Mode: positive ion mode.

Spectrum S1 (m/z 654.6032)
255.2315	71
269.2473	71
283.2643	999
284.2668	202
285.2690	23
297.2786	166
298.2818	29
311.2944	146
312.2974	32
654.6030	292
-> Fragment formulas: 311.2944 C20H39O2+, 297.2786 C19H37O2+, 269.2473 C17H33O2+, 255.2315 C16H31O2+. Best ion formula, uncertain: C40H80NO5+. RT 11.4 min.

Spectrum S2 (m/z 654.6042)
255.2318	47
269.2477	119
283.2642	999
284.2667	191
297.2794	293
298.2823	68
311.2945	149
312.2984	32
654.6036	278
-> Best ion formula, uncertain: C40H80NO5+. RT 11.5 min.

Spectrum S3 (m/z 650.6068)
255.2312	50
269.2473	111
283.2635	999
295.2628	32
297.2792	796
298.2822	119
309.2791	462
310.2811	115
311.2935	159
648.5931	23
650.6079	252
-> Best ion formula, uncertain: C41H80NO4+. This ion alone may not settle the call. Estimated probability 0.74. RT 11.5 min.

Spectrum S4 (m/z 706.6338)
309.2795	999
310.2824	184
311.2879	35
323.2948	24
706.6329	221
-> Ion C44H84NO5+, likely [M]+ of C44H84NO5; structure open. Estimated probability 0.76. RT 11.5 min.
Structure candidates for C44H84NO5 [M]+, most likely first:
  CCCCCCCCC=CCCCCCCCC(=O)OCC[N+](C)(CCOC(=O)CCCCCCCC=CCCCCCCCC)CC(C)O 0.09
  CCCCCCCCC=CCCCCCCCC(=O)OCC[N+](C)(CCOC)CCOC(=O)CCCCCCCC=CCCCCCCCC (in silico) 0.04
  CCCCCCCCC=CCCCCCCCC(=O)OCC[N+](C)(CCCO)CCOC(=O)CCCCCCCC=CCCCCCCCC (in silico) 0.04
  something else 0.83

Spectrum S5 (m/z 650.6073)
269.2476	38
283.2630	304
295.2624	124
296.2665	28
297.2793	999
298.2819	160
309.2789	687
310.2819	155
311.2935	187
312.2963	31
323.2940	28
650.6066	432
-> Best ion formula, uncertain: C41H80NO4+. This ion alone may not settle the call. Estimated probability 0.75. RT 11.5 min.

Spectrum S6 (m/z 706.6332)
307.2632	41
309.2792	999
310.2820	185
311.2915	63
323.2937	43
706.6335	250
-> Fragments: 323.2937 C21H39O2+, 311.2915 C20H39O2+, 309.2792 C20H37O2+, 307.2632 C20H35O2+. Ion C44H84NO5+, likely [M]+ of C44H84NO5; structure open. Estimated probability 0.76. RT 11.5 min.
Structure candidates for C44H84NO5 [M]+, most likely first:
  CCCCCCCCC=CCCCCCCCC(=O)OCC[N+](C)(CCOC(=O)CCCCCCCC=CCCCCCCCC)CC(C)O 0.09
  CCCCCCCCC=CCCCCCCCC(=O)OCC[N+](C)(CCOC)CCOC(=O)CCCCCCCC=CCCCCCCCC (in silico) 0.04
  CCCCCCCCC=CCCCCCCCC(=O)OCC[N+](C)(CCCO)CCOC(=O)CCCCCCCC=CCCCCCCCC (in silico) 0.04
  something else 0.83

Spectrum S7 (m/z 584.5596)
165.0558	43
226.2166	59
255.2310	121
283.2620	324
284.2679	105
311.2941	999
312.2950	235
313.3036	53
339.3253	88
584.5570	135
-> Ion C36H74NO4+, likely [M+NH4]+ of C36H70O4; structure open. Estimated probability 0.90. RT 11.5 min.

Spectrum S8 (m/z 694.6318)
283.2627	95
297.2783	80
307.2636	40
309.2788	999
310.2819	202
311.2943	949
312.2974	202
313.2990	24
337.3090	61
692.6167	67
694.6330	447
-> Best ion formula, uncertain: C43H84NO5+. Estimated probability 0.59. RT 11.6 min.
Structure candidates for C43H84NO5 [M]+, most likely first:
  CCCCCCCCC=CCCCCCCCC(=O)OCC[N+](C)(CCO)CCOC(=O)CCCCCCCCCCCCCCCCC 0.48
  something else 0.52

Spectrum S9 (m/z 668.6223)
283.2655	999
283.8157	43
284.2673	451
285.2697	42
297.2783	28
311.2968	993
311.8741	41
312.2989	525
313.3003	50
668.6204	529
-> Best ion formula, uncertain: C41H82NO5+. RT 11.6 min.

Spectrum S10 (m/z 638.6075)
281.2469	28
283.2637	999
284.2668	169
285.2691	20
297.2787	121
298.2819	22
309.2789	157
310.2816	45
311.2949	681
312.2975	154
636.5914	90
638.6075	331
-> Best ion formula, uncertain: C40H80NO4+. Estimated probability 0.85. RT 11.6 min.

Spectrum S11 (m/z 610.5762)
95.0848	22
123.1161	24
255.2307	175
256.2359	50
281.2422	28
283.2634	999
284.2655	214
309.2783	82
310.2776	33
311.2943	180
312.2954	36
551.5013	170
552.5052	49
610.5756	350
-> Neutral losses: C3H9N to 551.5013. Fragments: 311.2943 C20H39O2+, 255.2307 C16H31O2+. Best ion formula, uncertain: C38H76NO4+. Estimated probability 0.82. RT 11.6 min.
Structure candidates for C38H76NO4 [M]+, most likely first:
  bis(2-hexadecanoyloxyethyl)-dimethylazanium, CCCCCCCCCCCCCCCC(=O)OCC[N+](C)(C)CCOC(=O)CCCCCCCCCCCCCCC 0.36
  something else 0.64

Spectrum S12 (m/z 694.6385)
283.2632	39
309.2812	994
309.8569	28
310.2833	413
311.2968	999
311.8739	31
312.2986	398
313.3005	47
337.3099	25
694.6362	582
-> Fragment formulas: 311.2968 C20H39O2+, 309.2812 C20H37O2+. Best ion formula, uncertain: C43H84NO5+. Estimated probability 0.59. RT 11.6 min.
Structure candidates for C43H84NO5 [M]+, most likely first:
  CCCCCCCCC=CCCCCCCCC(=O)OCC[N+](C)(CCO)CCOC(=O)CCCCCCCCCCCCCCCCC 0.48
  something else 0.52

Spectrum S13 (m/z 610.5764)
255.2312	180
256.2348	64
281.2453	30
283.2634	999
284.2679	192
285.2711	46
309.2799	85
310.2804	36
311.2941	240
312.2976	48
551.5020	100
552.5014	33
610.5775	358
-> Neutral losses: C3H9N to 551.5020. Best ion formula, uncertain: C38H76NO4+. Estimated probability 0.82. RT 11.6 min.
Structure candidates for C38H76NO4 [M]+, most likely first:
  bis(2-hexadecanoyloxyethyl)-dimethylazanium, CCCCCCCCCCCCCCCC(=O)OCC[N+](C)(C)CCOC(=O)CCCCCCCCCCCCCCC 0.36
  something else 0.64

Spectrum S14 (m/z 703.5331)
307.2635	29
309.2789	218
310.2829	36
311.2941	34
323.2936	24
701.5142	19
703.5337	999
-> Candidate ion formulas, none certain: C39H75O10+ (score 0.20, explains 100%). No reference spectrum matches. RT 11.6 min.

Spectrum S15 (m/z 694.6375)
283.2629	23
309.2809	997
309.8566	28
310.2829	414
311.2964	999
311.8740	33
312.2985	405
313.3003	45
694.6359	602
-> Best ion formula, uncertain: C43H84NO5+. Estimated probability 0.59. RT 11.6 min.
Structure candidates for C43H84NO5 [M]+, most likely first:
  CCCCCCCCC=CCCCCCCCC(=O)OCC[N+](C)(CCO)CCOC(=O)CCCCCCCCCCCCCCCCC 0.48
  something else 0.52

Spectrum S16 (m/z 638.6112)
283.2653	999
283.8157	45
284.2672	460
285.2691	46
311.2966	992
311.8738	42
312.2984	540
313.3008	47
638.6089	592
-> Best ion formula, uncertain: C40H80NO4+. Estimated probability 0.85. RT 11.7 min.

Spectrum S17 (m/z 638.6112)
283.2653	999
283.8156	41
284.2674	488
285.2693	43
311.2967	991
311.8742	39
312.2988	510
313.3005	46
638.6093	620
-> Best ion formula, uncertain: C40H80NO4+. Estimated probability 0.85. RT 11.7 min.

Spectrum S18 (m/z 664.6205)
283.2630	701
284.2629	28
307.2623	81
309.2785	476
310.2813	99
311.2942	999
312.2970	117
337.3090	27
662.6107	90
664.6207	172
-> Ion C42H82NO4+, likely [M]+ of C42H82NO4; structure open. Estimated probability 0.76. RT 11.7 min.
Structure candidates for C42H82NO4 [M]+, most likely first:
  CCCCCCCCC=CCCCCCCCC(=O)OCC[N+](C)(C)CCOC(=O)CCCCCCCCCCCCCCCCC (in silico) 0.16
  something else 0.84

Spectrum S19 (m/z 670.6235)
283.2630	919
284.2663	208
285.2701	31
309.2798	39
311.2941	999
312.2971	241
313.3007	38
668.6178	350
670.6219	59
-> Best ion formula, uncertain: C41H82NO5+. RT 11.8 min.

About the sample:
Organism listed for the study: Homo sapiens
Mass spectrometer: maXis
Preparation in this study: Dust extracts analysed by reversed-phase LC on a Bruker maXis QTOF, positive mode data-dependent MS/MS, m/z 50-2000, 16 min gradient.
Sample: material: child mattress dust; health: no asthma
Project: Mattress Dust
Tags: asthma
Repository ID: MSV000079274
